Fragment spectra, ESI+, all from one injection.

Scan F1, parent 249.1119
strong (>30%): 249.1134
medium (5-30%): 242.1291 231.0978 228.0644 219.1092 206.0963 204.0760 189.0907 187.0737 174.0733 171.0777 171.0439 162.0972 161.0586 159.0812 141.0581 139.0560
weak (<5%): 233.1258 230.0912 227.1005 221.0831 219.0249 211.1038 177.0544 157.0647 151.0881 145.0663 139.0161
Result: Tentative composition C14H17O4+. A better scan would help confirm this. Retention time: 2.9 min.

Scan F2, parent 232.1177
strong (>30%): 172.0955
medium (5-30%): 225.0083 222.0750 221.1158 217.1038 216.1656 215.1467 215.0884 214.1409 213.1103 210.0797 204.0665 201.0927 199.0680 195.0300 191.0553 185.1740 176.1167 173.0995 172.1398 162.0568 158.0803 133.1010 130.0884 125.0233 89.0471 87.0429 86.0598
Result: Tentative composition C10H18NO5+. Retention time: 2.9 min.

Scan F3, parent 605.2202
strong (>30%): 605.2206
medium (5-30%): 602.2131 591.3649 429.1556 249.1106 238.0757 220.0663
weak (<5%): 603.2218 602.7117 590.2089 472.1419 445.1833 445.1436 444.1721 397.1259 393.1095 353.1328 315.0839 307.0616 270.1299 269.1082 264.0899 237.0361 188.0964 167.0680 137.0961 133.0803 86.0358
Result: Composition C28H38NaO13+; not identified further. A better scan would help confirm this. Retention time: 3.1 min.

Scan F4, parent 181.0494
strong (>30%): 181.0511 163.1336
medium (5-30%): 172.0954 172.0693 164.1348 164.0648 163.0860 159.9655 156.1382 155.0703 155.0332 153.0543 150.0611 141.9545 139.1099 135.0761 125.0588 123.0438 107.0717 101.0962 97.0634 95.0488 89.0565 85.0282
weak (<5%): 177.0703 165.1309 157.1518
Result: Mass differences fit CO to 153.0543, C3H2O3 to 95.0488. By mass alone: 85.0282 C4H5O2+. No confident formula. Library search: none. Retention time: 3.1 min.

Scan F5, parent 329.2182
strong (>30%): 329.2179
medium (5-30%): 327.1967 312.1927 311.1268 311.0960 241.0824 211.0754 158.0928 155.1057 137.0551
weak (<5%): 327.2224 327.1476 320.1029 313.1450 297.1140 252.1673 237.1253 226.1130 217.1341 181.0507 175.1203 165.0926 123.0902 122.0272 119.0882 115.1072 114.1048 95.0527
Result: Tentative composition C15H29N4O4+. A better scan would help confirm this. Retention time: 3.1 min.

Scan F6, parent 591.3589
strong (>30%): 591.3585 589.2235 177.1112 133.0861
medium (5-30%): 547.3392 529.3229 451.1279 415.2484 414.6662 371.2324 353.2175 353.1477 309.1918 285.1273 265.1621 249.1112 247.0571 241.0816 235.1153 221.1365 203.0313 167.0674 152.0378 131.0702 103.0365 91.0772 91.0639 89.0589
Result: Likely HO-PEG13-OH, OCCOCCOCCOCCOCCOCCOCCOCCOCCOCCOCCOCCOCCO (C26H54O14, [M+H]+). Retention time: 3.3 min.

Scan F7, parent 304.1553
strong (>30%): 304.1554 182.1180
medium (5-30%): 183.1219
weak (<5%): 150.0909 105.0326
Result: Likely Cocaine, COC(=O)C1C(OC(=O)c2ccccc2)CC2CCC1N2C (C17H21NO4, [M+H]+). Likely class: Benzene and substituted derivatives. Retention time: 3.3 min.
Assigned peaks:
150.0909 = C9H12NO+
182.1180 = C10H16NO2+ (*C1CC2CCC(C1C(=O)OC)N2C)
304.1554 = precursor
Chance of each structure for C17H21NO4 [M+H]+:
Cocaine, COC(=O)C1C(OC(=O)c2ccccc2)CC2CCC1N2C 0.89
none of these 0.11

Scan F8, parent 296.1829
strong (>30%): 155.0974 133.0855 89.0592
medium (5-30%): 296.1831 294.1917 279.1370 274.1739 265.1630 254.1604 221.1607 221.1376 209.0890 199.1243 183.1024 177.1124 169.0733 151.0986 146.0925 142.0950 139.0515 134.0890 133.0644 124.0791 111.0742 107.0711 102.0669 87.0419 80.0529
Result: By mass alone: 107.0711 C4H11O3+, 89.0592 C4H9O2+. Possible markers: 89.0592 (polyethylene glycol unit). No confident formula. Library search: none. Retention time: 3.3 min.

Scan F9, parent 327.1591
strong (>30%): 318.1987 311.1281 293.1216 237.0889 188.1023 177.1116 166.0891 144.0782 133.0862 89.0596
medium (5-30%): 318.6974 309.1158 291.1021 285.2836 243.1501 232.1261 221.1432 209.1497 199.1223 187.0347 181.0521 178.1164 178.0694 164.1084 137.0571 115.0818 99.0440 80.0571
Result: Tentative composition C20H23O4+. Some main peaks are unassigned, so the spectrum may be mixed. Retention time: 3.4 min.

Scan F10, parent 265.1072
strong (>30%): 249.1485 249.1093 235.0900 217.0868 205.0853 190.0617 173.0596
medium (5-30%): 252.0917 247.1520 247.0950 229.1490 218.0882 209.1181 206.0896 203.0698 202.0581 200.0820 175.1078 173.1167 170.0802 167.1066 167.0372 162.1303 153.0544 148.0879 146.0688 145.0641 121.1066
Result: Composition C14H17O5+; not identified further. Retention time: 3.4 min.

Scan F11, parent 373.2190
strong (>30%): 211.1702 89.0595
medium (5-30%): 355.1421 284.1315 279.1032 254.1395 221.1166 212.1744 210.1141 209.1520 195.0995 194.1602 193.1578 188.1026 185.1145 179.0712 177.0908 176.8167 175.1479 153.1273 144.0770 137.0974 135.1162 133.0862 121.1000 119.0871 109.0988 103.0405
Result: By mass alone: 135.1162 C10H15+, 133.0862 C6H13O3+, 89.0595 C4H9O2+. Possible markers: 133.0862 (polyethylene glycol unit), 89.0595 (polyethylene glycol unit). No confident formula. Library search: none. Retention time: 3.5 min.

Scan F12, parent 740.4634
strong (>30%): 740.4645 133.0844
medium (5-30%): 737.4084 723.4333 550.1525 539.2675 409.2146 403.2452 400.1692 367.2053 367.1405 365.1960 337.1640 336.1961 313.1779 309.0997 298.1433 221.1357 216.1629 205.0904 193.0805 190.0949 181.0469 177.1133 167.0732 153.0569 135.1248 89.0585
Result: Tentative composition C32H70NO17+. Retention time: 3.5 min.

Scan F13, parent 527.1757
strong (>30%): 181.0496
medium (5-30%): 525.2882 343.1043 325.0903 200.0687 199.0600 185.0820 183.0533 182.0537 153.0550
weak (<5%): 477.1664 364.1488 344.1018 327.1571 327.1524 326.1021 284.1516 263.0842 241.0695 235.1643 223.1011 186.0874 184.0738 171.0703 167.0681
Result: [M+H]+ of C24H30O13; a weak lead is COc1cc(C(=O)OCC2OC(Oc3cc(OC)c(OC)c(OC)c3)C(O)C(O)C2O)cc(OC)c1O or something close to it. Likely class: Tannins. Retention time: 3.5 min.
Assigned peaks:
153.0550 = C8H9O3+
181.0496 = C9H9O4+
185.0820 = C9H13O4+
199.0600 = C9H11O5+
325.0903 = C15H17O8+
343.1043 = C15H19O9+
Chance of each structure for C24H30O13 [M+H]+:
COc1cc(C(=O)OCC2OC(Oc3cc(OC)c(OC)c(OC)c3)C(O)C(O)C2O)cc(OC)c1O 0.12
COc1cc(OC)c(OC2OC(COC(=O)c3cc(OC)c(O)c(OC)c3)C(O)C(O)C2O)c(OC)c1 (in silico) 0.04
none of these 0.84

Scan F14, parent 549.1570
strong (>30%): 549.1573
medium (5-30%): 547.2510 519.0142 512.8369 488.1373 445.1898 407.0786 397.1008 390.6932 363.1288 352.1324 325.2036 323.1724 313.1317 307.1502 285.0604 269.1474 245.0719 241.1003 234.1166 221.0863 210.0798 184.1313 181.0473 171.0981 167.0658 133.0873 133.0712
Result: Tentative composition C24H30NaO13+. Another ion of the same compound would help confirm this. Retention time: 3.6 min.

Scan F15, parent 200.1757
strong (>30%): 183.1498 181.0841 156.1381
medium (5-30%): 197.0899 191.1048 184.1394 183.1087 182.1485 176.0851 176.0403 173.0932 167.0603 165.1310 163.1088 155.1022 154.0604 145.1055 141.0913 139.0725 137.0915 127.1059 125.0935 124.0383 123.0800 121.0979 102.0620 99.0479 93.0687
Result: Tentative composition C10H22N3O+. Some main peaks are unassigned, so the spectrum may be mixed. Retention time: 3.6 min.

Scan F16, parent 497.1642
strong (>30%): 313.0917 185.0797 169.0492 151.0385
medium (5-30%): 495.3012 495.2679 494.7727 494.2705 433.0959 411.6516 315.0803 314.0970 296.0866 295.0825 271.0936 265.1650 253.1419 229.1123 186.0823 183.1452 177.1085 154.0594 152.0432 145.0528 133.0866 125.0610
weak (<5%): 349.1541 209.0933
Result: [M+H]+ of C23H28O12; a weak lead is COc1cc(C(=O)OCC2OC(Oc3cc(OC)c(OC)c(OC)c3)C(O)C(O)C2O)ccc1O or something close to it. Likely class: Tannins. Retention time: 3.6 min.
Assigned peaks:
133.0866 = C6H13O3+
151.0385 = C8H7O3+
169.0492 = C8H9O4+
185.0797 = C9H13O4+
253.1419 = C14H21O4+
295.0825 = C14H15O7+
313.0917 = C14H17O8+
Chance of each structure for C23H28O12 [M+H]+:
COc1cc(C(=O)OCC2OC(Oc3cc(OC)c(OC)c(OC)c3)C(O)C(O)C2O)ccc1O 0.20
none of these 0.80

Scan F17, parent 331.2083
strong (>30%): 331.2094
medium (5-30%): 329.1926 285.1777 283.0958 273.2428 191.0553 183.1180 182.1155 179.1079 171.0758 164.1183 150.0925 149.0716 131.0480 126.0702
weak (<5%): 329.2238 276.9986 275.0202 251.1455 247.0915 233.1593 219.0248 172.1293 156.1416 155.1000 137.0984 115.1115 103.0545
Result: By mass alone: 103.0545 C8H7+. No confident formula. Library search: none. Retention time: 3.6 min.

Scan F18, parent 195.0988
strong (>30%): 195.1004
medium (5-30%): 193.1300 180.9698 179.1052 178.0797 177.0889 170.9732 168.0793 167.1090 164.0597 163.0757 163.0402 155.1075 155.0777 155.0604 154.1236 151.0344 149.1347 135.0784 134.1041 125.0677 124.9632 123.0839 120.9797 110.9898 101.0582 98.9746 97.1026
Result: Tentative composition C9H16NaO3+. A better scan would help confirm this. Retention time: 3.7 min.

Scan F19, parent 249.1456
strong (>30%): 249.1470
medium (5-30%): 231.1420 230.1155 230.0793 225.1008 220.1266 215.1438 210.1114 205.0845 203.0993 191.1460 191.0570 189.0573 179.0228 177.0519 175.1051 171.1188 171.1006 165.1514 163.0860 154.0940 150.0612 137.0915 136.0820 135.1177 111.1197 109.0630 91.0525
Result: Tentative composition C13H22NaO3+. A better scan would help confirm this. Some main peaks are unassigned, so the spectrum may be mixed. Retention time: 3.8 min.

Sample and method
Listed for the study as a whole: Homo sapiens, environmental samples
Instrument: maXis
Preparation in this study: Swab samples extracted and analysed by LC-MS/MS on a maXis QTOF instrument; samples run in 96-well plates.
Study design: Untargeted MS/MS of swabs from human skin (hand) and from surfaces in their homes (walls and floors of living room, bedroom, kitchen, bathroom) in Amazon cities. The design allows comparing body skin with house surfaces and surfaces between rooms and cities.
Material: house floor surface
Dataset: Amazon skin and environmental samples
MassIVE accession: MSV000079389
